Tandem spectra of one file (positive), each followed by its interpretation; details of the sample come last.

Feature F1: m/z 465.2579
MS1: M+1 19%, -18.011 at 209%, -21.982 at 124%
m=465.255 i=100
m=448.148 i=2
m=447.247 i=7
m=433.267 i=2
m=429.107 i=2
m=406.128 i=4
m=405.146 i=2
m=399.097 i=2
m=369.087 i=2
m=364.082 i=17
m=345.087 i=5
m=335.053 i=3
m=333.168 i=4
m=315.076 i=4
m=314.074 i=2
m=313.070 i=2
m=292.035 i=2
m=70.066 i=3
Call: By mass alone: 70.066 C4H8N+. Commonly read as 70.066 (proline immonium), though other structures fit. Retention time: 327 s. CE 40.

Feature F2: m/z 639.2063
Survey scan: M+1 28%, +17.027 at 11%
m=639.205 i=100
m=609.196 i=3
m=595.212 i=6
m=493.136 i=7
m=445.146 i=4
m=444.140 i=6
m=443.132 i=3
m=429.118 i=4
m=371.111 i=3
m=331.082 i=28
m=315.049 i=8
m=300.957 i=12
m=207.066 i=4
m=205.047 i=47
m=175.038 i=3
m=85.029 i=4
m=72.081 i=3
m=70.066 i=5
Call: By mass alone: 85.029 C4H5O2+, 72.081 C4H10N+, 70.066 C4H8N+. Retention time: 327 s. CE 40.

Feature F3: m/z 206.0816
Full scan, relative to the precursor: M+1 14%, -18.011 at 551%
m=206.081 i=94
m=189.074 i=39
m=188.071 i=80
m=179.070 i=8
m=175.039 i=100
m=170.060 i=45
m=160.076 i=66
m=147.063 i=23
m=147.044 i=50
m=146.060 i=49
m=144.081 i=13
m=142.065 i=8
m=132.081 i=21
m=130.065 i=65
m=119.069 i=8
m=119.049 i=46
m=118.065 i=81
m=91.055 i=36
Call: [M+H]+ of C11H11NO3; best candidate, uncertain: Indolelactic acid, O=C(O)C(O)Cc1c[nH]c2ccccc12. (p = 0.58). Retention time: 327 s. CE 40.
Peak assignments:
  m/z 91.055 C7H7+
  m/z 118.065 C8H8N+
  m/z 119.049 C8H7O+
  m/z 130.065 C9H8N+
  m/z 132.081 C9H10N+
  m/z 142.065 C10H8N+
  m/z 144.081 C10H10N+
  m/z 146.060 C9H8NO+
  m/z 147.044 C9H7O2+
  m/z 160.076 C10H10NO+
  m/z 170.060 C11H8NO+
  m/z 175.039 C10H7O3+
  m/z 179.070 C10H11O3+
  m/z 188.071 C11H10NO2+
  m/z 206.081 C11H12NO3+ (precursor)
Possible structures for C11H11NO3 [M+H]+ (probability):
  Indolelactic acid, O=C(O)C(O)Cc1c[nH]c2ccccc12, p=0.58
  not listed, p=0.42

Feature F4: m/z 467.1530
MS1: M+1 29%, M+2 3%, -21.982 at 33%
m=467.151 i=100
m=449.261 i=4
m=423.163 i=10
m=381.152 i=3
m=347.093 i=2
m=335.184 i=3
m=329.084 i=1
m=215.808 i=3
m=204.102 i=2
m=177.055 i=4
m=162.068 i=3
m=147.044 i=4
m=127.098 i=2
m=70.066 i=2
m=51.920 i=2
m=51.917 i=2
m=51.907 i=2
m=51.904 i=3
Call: Losses from the precursor: CO2 to 423.163, C3H2O3 to 381.152. By mass alone: 127.098 C5H11N4+, 70.066 C4H8N+. Commonly read as 70.066 (proline immonium), though other structures fit. Retention time: 327 s. CE 40.

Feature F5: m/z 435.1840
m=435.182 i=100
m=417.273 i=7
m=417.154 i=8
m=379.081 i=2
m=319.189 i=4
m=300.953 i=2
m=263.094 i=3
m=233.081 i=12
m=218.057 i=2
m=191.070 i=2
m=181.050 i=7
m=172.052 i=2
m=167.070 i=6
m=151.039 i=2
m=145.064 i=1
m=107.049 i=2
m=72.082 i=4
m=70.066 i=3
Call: By mass alone: 72.082 C4H10N+, 70.066 C4H8N+. Commonly read as 70.066 (proline immonium), though other structures fit. The spectrum may be mixed. Retention time: 327 s. CE 40.

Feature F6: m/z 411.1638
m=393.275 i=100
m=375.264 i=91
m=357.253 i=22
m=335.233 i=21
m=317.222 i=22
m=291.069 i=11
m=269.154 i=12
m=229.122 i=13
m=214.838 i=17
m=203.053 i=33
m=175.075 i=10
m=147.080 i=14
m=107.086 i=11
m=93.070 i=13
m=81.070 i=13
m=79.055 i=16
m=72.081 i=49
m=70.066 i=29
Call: By mass alone: 107.086 C8H11+, 93.070 C7H9+, 81.070 C6H9+, 79.055 C6H7+, 72.081 C4H10N+, 70.066 C4H8N+. Commonly read as 70.066 (proline immonium), though other structures fit. The spectrum may be mixed. Retention time: 327 s. CE 40.

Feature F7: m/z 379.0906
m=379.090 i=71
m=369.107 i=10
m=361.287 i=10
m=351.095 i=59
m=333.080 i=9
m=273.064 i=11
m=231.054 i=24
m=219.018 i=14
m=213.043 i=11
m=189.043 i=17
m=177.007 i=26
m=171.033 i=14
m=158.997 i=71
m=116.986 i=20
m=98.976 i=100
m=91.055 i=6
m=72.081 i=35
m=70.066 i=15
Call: By mass alone: 91.055 C7H7+, 72.081 C4H10N+, 70.066 C4H8N+. The spectrum may be mixed. Retention time: 327 s. CE 40.

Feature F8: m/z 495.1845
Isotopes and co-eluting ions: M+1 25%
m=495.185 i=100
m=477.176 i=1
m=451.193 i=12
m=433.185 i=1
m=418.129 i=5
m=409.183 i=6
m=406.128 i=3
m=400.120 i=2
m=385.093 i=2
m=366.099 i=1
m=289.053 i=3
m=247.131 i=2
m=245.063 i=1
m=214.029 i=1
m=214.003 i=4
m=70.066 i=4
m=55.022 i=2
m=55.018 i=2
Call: Losses from the precursor: H2O to 477.176. By mass alone: 70.066 C4H8N+, 55.018 C3H3O+. Commonly read as 70.066 (proline immonium), though other structures fit. Retention time: 328 s. CE 40.

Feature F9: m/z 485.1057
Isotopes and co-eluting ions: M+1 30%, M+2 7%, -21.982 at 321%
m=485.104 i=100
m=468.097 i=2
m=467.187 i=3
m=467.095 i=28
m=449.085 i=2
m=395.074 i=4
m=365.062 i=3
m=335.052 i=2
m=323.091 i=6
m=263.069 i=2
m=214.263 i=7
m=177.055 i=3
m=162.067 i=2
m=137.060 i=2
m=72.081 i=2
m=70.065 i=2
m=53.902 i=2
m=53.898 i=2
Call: By mass alone: 72.081 C4H10N+, 70.065 C4H8N+. Retention time: 328 s. CE 40.

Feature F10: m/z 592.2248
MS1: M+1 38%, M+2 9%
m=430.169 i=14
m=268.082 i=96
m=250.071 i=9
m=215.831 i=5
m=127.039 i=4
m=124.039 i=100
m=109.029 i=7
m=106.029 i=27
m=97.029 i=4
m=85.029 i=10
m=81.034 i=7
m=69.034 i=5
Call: Candidate ion formulas, none certain: C29H33F3N3O7+ 0.61; C25H38NO15+ 0.31. The first would be C29H32F3N3O7 as [M+H]+. Under C29H33F3N3O7+: fragment formulas: 430.169 C20H26F2NO7+, 268.082 C12H14NO6+, 250.071 C12H12NO5+, 127.039 C6H7O3+, 124.039 C6H6NO2+, 106.029 C6H4NO+, 97.029 C5H5O2+, 85.029 C4H5O2+, 69.034 C4H5O+. Retention time: 328 s. CE 40.

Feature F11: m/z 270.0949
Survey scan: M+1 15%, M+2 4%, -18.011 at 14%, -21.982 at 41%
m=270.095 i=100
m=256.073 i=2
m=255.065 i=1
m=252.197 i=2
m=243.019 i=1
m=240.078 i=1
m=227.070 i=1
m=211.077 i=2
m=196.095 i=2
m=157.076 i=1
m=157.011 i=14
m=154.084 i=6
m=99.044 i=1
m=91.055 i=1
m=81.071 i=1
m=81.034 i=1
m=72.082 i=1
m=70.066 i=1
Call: Candidate ion formulas, none certain: C10H17NNaO6+ 0.36. Losses from the precursor: C2H2O3 to 196.095. By mass alone: 99.044 C5H7O2+, 91.055 C7H7+, 81.071 C6H9+, 81.034 C5H5O+, 72.082 C4H10N+, 70.066 C4H8N+. Retention time: 328 s. CE 40.

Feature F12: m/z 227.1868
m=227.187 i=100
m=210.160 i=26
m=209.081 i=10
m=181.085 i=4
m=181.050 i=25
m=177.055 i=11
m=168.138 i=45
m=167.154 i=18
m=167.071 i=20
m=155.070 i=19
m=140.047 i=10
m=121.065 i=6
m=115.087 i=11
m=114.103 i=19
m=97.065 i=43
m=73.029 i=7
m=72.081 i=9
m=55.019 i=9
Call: Likely formula C11H22N4O ([M+H]+, ion C11H23N4O+). (p = 0.78) The spectrum may be mixed. Retention time: 328 s. CE 40.
Peak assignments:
  m/z 55.019 C3H3O+
  m/z 72.081 C4H10N+
  m/z 97.065 C6H9O+
  m/z 114.103 C5H12N3+
  m/z 115.087 C5H11N2O+
  m/z 121.065 C8H9O+
  m/z 167.154 C10H19N2+
  m/z 168.138 C10H18NO+
  m/z 210.160 C11H20N3O+
  m/z 227.187 C11H23N4O+ (precursor)

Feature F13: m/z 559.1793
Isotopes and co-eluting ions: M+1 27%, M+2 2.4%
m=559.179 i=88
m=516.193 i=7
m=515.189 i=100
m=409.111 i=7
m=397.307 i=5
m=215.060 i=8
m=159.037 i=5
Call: Tentative composition C26H32NaO12+. (p = 0.51). Retention time: 328 s. CE 40.
Peak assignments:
  m/z 409.111 C17H22NaO10+
  m/z 515.189 C25H32NaO10+
  m/z 559.179 C26H32NaO12+ (precursor)

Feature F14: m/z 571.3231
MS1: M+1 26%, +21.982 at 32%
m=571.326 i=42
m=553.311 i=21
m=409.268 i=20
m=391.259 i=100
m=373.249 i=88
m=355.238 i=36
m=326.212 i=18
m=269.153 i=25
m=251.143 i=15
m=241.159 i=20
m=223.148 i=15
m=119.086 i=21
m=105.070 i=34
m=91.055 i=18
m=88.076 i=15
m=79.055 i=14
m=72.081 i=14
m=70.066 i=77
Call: By mass alone: 119.086 C9H11+, 105.070 C8H9+, 91.055 C7H7+, 88.076 C4H10NO+, 79.055 C6H7+, 72.081 C4H10N+, 70.066 C4H8N+. Commonly read as 91.055 (benzyl or tropylium), 70.066 (proline immonium), though other structures fit. Retention time: 329 s. CE 40.

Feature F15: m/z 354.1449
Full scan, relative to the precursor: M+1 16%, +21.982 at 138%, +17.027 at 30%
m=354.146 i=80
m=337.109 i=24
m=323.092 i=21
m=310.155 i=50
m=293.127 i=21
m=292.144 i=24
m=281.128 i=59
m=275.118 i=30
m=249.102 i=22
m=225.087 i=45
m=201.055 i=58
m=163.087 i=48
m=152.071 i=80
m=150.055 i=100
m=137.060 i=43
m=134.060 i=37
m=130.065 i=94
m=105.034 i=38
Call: Likely formula C19H19N3O4 ([M+H]+, ion C19H20N3O4+). (p = 0.90). Retention time: 329 s. CE 40.
Peak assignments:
  m/z 105.034 C7H5O+
  m/z 130.065 C9H8N+
  m/z 134.060 C8H8NO+
  m/z 137.060 C8H9O2+
  m/z 150.055 C8H8NO2+
  m/z 152.071 C8H10NO2+
  m/z 163.087 C9H11N2O+
  m/z 201.055 C12H9O3+
  m/z 225.087 C10H13N2O4+
  m/z 249.102 C16H13N2O+
  m/z 275.118 C18H15N2O+
  m/z 281.128 C17H17N2O2+
  m/z 292.144 C18H18N3O+
  m/z 310.155 C18H20N3O2+
  m/z 354.146 C19H20N3O4+ (precursor)
Possible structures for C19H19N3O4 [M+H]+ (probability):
  Cc1ncc(CO)c(C2NC(C(=O)O)Cc3c2[nH]c2ccccc32)c1O, p=0.44
  Cc1ncc(CO)c(C=NC(Cc2c[nH]c3ccccc23)C(=O)O)c1O, p=0.05
  not listed, p=0.51

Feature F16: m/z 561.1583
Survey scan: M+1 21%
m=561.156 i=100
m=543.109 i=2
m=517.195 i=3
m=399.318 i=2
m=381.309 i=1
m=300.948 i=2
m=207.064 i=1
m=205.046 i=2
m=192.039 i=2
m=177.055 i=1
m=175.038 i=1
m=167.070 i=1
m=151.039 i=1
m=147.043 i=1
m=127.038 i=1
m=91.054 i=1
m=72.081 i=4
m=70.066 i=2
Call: By mass alone: 91.054 C7H7+, 72.081 C4H10N+, 70.066 C4H8N+. Commonly read as 91.054 (benzyl or tropylium), 70.066 (proline immonium), though other structures fit. Retention time: 329 s. CE 40.

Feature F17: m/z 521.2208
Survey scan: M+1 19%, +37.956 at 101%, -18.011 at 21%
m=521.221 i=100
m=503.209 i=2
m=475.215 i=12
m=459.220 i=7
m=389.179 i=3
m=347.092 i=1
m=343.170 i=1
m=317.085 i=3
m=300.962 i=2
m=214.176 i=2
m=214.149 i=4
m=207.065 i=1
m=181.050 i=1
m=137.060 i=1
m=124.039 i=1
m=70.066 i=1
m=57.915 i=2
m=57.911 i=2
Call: Likely formula C21H38O13 ([M+Na]+, ion C21H38NaO13+). (p = 0.87). Retention time: 329 s. CE 40.
Peak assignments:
  m/z 137.060 C8H9O2+
  m/z 181.050 C9H9O4+
  m/z 207.065 C11H11O4+
  m/z 317.085 C11H18NaO9+
  m/z 389.179 C16H30NaO9+
  m/z 459.220 C20H36NaO10+
  m/z 475.215 C20H36NaO11+
  m/z 521.221 C21H38NaO13+ (precursor)

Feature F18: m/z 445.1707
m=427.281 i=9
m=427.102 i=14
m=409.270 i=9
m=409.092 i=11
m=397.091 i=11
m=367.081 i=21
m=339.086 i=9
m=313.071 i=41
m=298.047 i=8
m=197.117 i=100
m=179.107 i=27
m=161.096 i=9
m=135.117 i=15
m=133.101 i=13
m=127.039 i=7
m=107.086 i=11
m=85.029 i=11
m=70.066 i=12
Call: By mass alone: 135.117 C10H15+, 133.101 C10H13+, 127.039 C6H7O3+, 107.086 C8H11+, 85.029 C4H5O2+, 70.066 C4H8N+. The spectrum may be mixed. Retention time: 329 s. CE 40.

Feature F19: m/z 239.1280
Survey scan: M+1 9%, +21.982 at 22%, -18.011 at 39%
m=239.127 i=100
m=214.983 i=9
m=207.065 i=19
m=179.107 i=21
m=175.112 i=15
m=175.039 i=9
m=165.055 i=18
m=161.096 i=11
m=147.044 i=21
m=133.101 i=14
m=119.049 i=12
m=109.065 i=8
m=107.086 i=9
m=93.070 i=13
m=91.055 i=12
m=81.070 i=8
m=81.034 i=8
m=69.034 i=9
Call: Losses from the precursor: C2H4O2 to 179.107, CH2O2 + H2O to 175.112, C5H8O4 to 107.086, C6H10O4 to 93.070. By mass alone: 133.101 C10H13+, 109.065 C7H9O+, 107.086 C8H11+, 93.070 C7H9+, 91.055 C7H7+, 81.070 C6H9+, 81.034 C5H5O+, 69.034 C4H5O+. Commonly read as 91.055 (benzyl or tropylium), though other structures fit. Retention time: 329 s. CE 40.

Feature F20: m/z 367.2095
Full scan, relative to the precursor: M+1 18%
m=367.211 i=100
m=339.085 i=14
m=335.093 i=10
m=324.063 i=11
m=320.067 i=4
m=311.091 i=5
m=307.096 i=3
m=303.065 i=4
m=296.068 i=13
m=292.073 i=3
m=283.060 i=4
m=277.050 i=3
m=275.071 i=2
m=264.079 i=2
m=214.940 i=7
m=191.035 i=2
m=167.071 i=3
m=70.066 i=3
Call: By mass alone: 70.066 C4H8N+. Commonly read as 70.066 (proline immonium), though other structures fit. Retention time: 329 s. CE 40.

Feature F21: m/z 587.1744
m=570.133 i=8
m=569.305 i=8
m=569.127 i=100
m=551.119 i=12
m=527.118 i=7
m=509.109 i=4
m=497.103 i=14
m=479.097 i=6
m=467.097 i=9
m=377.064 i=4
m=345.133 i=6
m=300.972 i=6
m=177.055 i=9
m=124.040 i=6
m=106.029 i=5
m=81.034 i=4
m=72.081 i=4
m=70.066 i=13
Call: By mass alone: 124.040 C6H6NO2+, 70.066 C4H8N+. The spectrum may be mixed. Retention time: 329 s. CE 40.

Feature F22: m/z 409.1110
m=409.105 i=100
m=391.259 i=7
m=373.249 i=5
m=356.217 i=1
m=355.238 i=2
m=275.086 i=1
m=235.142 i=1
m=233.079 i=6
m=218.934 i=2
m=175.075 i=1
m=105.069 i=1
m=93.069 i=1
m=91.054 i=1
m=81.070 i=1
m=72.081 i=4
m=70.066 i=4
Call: Losses from the precursor: C6H8O6 to 233.079. By mass alone: 91.054 C7H7+, 81.070 C6H9+, 72.081 C4H10N+, 70.066 C4H8N+. Commonly read as 70.066 (proline immonium), though other structures fit. The spectrum may be mixed. Retention time: 329 s. CE 40.

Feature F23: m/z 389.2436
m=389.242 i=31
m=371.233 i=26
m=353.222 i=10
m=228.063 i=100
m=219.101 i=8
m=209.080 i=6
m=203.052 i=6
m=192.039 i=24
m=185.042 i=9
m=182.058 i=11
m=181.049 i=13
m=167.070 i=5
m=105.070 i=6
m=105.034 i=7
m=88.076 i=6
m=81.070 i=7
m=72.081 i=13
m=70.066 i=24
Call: Tentative composition C22H33N2O4+. Another ion of the same compound would help confirm this. The spectrum may be mixed. Retention time: 330 s. CE 40.

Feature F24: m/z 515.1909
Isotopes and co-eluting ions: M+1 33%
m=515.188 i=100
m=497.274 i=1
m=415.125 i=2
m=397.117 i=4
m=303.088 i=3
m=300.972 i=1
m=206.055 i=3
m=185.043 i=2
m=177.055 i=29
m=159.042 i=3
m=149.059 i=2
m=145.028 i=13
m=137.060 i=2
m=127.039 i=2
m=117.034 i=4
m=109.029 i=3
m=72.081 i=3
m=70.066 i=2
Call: By mass alone: 127.039 C6H7O3+, 109.029 C6H5O2+, 72.081 C4H10N+, 70.066 C4H8N+. Retention time: 330 s. CE 40.

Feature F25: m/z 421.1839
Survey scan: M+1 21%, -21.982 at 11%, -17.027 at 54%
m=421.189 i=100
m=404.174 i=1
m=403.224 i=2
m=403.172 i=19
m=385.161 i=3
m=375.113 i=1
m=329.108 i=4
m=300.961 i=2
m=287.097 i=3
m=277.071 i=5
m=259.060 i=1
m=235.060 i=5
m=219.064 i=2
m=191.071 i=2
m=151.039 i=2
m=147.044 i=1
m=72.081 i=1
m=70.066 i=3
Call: By mass alone: 72.081 C4H10N+, 70.066 C4H8N+. Commonly read as 70.066 (proline immonium), though other structures fit. Retention time: 330 s. CE 40.

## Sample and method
Organism or sample type: Triticum aestivum
Instrument: Thermo Q Exactive HF-X Orbitrap
This injection: method: positive polarity, C18; extract: 80% methanol; strain: Zhoumai 22; material: grain; sample source: wheat grains; chromatography: Reversed phase; Thermo Hypersil GOLD C18 (100 x 2.1mm, 1.9um)
Dataset: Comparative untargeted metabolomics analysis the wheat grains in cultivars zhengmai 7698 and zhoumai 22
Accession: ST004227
